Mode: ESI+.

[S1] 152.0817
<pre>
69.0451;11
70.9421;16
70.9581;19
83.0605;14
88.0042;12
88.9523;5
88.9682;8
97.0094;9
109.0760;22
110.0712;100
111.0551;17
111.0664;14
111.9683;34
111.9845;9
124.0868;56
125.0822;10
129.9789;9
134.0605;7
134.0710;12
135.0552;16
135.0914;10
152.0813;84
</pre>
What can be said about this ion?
Precursor loses NH3 to 135.0552, CO to 124.0868, C2H2O to 110.0712, HNCO to 109.0760. Tentative composition C7H10N3O+. Confidence 0.90. tR 11.8 min.

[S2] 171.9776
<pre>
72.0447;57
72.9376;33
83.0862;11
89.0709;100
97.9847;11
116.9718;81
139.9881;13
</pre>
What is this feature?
No formula scored well. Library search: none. tR 10.1 min.

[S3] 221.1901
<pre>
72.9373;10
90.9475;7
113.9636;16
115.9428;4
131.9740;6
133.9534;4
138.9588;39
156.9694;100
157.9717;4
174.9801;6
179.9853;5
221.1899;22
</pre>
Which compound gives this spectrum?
Likely inorganic or metal-containing ion. Confidence 0.80. tR 11.9 min.

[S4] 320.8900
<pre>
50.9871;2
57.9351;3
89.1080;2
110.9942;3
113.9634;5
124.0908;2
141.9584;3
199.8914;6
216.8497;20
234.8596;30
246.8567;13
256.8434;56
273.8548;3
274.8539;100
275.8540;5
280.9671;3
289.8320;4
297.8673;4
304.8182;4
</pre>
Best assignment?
Likely inorganic or metal-containing ion. Confidence 0.80. tR 11.9 min.

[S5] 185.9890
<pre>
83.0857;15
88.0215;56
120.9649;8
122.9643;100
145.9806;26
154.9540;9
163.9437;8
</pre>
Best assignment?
Likely inorganic or metal-containing ion. Confidence 0.80. tR 9.0 min.

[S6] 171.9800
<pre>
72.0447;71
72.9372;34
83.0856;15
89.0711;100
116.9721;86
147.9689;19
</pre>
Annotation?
No formula scored well. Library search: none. tR 9.9 min.

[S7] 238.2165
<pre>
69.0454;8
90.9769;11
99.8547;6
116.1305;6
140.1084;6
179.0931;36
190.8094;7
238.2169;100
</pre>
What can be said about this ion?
Tentative composition C15H28NO+. Another ion of the same compound would help confirm this. tR 11.8 min.

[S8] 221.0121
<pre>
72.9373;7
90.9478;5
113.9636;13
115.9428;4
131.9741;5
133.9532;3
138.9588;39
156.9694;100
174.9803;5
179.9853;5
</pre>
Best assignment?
Likely inorganic or metal-containing ion. Confidence 0.80. tR 9.1 min.

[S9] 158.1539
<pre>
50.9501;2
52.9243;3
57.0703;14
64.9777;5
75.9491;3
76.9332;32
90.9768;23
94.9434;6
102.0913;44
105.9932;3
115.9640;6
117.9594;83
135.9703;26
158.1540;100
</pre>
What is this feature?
Precursor loses C4H8 to 102.0913. Likely formula C9H19NO ([M+H]+, ion C9H20NO+). tR 8.9 min.

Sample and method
Mass spectrometer: Q Exactive
Study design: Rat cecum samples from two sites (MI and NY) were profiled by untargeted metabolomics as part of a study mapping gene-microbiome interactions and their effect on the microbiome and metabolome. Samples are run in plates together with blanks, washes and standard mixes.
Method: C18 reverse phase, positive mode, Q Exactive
Run type: blank
Study: CMI - SEED - Cecum Metabolomics
